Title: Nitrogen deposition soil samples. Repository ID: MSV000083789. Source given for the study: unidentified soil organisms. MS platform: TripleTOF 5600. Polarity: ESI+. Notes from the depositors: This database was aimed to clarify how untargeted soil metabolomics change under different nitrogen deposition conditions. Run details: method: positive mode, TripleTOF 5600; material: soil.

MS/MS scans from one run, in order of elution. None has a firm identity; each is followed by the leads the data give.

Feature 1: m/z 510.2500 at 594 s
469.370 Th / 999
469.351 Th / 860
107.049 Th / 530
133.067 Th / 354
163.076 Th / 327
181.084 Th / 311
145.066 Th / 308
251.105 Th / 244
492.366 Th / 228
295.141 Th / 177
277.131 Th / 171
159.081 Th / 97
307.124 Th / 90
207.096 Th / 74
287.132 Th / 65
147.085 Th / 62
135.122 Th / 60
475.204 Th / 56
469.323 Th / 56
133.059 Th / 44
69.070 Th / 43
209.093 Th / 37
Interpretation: Ion formula probably C29H36NO7+. This ion alone may not settle the call.

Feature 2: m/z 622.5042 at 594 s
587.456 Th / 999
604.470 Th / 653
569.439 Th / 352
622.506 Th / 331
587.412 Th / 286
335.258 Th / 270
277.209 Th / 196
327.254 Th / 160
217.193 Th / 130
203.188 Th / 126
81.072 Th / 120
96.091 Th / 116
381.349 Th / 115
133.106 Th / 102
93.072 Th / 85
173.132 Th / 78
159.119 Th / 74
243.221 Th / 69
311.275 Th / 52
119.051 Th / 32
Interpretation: Ion formula probably C37H68NO6+.

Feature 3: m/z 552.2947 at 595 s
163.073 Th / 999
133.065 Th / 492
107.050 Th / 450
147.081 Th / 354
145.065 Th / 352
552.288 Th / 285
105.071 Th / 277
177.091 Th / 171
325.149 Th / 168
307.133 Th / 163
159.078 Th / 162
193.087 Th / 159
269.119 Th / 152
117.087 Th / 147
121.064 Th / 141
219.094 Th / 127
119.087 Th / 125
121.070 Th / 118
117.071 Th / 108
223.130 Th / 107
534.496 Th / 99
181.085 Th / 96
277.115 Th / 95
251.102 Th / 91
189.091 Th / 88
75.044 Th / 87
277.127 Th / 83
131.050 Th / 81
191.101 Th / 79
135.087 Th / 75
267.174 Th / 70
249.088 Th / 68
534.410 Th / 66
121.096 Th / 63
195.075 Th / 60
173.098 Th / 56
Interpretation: Ion formula probably C32H42NO7+. This scan alone may not settle the call.
Peak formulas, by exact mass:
  307.133 C20H19O3+
  277.127 C12H21O7+
  269.119 C17H17O3+
  267.174 C19H23O+
  193.087 C11H13O3+
  189.091 C12H13O2+
  177.091 C11H13O2+
  147.081 C10H11O+
  145.065 C10H9O+
  133.065 C9H9O+
  131.050 C9H7O+
  107.050 C7H7O+
  105.071 C8H9+
  75.044 C3H7O2+

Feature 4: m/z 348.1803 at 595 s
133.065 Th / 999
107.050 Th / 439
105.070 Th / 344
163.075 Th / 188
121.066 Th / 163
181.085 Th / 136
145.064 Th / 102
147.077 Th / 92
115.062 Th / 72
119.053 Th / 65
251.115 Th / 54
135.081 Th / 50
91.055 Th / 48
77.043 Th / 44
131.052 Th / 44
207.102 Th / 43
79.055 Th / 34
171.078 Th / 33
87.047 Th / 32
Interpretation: C19H26NO5+; most likely C19H22O5 as [M+NH4]+. No structure assigned.
Peak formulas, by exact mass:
  207.102 C12H15O3+
  181.085 C10H13O3+
  163.075 C10H11O2+
  135.081 C9H11O+
  133.065 C9H9O+
  107.050 C7H7O+
  105.070 C8H9+
  91.055 C7H7+
Possible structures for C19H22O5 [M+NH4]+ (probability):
  OCC(O)COc1ccc(Cc2ccc(OCC3CO3)cc2)cc1: 13%
  OCC(O)COc1ccccc1Cc1ccccc1OCC1CO1: 6%
  OCC(O)COc1ccccc1Cc1ccc(OCC2CO2)cc1: 5%
  other: 76%

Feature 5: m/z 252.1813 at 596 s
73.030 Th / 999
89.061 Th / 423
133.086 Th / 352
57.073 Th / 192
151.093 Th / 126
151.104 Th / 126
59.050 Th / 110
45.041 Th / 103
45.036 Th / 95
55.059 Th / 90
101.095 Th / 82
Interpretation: Ion formula C11H26NO5+; adduct and structure open. This ion alone may not settle the call.

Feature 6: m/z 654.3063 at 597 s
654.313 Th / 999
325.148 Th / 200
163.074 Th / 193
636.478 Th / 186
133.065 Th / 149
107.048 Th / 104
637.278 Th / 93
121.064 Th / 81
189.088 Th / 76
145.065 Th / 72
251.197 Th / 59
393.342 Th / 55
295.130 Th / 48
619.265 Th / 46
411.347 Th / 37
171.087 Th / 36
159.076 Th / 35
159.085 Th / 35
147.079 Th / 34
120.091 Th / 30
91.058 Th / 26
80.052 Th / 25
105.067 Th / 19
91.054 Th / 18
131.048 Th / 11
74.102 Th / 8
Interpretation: Neutral losses: NH3 to 637.278. Small ions: 171.087 C6H11N4O2+, 91.054 C7H7+. Formula: undetermined. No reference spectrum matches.

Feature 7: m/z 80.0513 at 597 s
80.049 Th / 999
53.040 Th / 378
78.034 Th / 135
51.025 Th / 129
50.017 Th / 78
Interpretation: Ion formula C5H6N+; adduct and structure open.

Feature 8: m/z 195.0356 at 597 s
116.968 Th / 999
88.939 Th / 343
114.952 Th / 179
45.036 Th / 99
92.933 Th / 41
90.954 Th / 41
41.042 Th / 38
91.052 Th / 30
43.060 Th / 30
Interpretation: Likely inorganic or metal-containing ion.

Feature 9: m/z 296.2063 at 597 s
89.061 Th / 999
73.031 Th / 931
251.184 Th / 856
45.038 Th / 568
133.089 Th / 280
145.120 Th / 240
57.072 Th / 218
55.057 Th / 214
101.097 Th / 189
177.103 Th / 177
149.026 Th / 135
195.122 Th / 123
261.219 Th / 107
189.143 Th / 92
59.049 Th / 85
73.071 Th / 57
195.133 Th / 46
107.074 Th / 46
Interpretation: Neutral losses: CH3NO to 251.184. Small ions: 101.097 C6H13O+, 89.061 C4H9O2+, 59.049 C3H7O+. Formula: undetermined. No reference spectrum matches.

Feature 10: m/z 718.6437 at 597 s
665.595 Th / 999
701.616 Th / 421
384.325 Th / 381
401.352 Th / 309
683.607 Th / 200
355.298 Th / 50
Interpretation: C44H84N3O4+; most likely C44H80N2O4 as [M+NH4]+. No structure assigned.
Peak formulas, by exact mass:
  701.616 C44H81N2O4+ (NH3 lost)
  683.607 C44H79N2O3+ (H2O + NH3 lost)
  665.595 C44H77N2O2+ (2 H2O + NH3 lost)
  401.352 C26H45N2O+
Possible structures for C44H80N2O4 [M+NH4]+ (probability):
  CCCCCCC(O)CCCCCCCCCCC(=O)NCc1cccc(CNC(=O)CCCCCCCCCCC(O)CCCCCC)c1: 30%
  CCCCCCC(O)CCCCCCCCCCC(=O)NCc1ccc(CNC(=O)CCCCCCCCCCC(O)CCCCCC)cc1: 8%
  other: 62%

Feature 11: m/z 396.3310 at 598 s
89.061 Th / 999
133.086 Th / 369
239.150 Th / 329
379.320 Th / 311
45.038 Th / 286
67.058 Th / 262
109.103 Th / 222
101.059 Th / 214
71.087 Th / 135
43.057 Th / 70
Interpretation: Small ions: 133.086 C6H13O3+, 71.087 C5H11+. Formula: undetermined. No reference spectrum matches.

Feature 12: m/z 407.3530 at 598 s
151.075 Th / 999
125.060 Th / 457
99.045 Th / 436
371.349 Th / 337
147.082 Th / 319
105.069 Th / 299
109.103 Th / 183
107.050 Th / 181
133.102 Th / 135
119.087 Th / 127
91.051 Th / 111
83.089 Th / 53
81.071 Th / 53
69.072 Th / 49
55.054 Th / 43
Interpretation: Tentative formulas, best first: C26H47O3+ (74% of fragment height). Assuming C26H47O3+: main product ions: 151.075 C9H11O2+, 147.082 C10H11O+, 133.102 C10H13+, 125.060 C7H9O2+, 119.087 C9H11+, 107.050 C7H7O+, 105.069 C8H9+, 99.045 C5H7O2+, 81.071 C6H9+, 55.054 C4H7+. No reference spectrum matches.

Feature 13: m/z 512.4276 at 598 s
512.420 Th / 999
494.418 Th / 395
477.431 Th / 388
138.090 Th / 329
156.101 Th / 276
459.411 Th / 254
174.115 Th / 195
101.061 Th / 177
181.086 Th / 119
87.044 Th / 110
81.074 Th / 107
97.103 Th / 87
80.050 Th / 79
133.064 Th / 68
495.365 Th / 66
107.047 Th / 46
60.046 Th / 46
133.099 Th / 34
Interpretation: Neutral losses: H2O to 494.418. Small ions: 101.061 C5H9O2+, 87.044 C4H7O2+, 80.050 C5H6N+. Formula: undetermined. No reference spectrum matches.

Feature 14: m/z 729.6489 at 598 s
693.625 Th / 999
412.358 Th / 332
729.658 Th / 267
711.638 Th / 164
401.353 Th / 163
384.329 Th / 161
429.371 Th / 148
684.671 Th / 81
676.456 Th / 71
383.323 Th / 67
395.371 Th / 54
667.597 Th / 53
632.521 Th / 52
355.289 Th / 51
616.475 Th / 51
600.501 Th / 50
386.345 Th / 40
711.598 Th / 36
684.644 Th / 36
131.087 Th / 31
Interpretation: Ion formula probably C46H85N2O4+.

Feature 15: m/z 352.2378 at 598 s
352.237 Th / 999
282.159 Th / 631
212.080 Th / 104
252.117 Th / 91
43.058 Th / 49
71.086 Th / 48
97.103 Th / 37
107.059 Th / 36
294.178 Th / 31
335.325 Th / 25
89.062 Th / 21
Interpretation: [M+H]+ of C22H29N3O, probably CCC(C)(C)c1cc(-n2nc3ccccc3n2)c(O)c(C(C)(C)CC)c1. This scan alone may not settle the call.
Peak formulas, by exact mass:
  352.237 C22H30N3O+ precursor
  282.159 C17H20N3O+ (C5H10 lost)
  71.086 C5H11+ (piece *C(C)(C)CC)
Possible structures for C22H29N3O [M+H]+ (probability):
  CCC(C)(C)c1cc(-n2nc3ccccc3n2)c(O)c(C(C)(C)CC)c1: 72%
  other: 28%

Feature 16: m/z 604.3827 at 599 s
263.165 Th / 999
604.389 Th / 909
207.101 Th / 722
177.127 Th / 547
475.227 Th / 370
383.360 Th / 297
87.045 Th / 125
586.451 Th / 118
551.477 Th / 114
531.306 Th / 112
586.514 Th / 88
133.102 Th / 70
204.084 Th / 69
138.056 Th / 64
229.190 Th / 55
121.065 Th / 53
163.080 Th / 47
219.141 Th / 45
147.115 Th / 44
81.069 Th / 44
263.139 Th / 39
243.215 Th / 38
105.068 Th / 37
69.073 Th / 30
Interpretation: Tentatively Cc1cc(CCC(=O)OCCOCCOCCOC(=O)CCc2cc(C)c(O)c(C(C)(C)C)c2)cc(C(C)(C)C)c1O (C34H50O8, [M+NH4]+). Likely class: Benzene and substituted derivatives.
Peak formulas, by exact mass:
  604.389 C34H54NO8+ precursor
  263.165 C16H23O3+
  207.101 C12H15O3+
  177.127 C12H17O+
  133.102 C10H13+
  121.065 C8H9O+
  87.045 C4H7O2+
  81.069 C6H9+
Possible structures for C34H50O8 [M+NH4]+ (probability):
  Cc1cc(CCC(=O)OCCOCCOCCOC(=O)CCc2cc(C)c(O)c(C(C)(C)C)c2)cc(C(C)(C)C)c1O: 53%
  Cc1cc(O)c(C(C)(C)C)cc1CCC(=O)OCCOCCOCCOC(=O)CCc1cc(C(C)(C)C)c(O)cc1C: 5%
  other: 42%
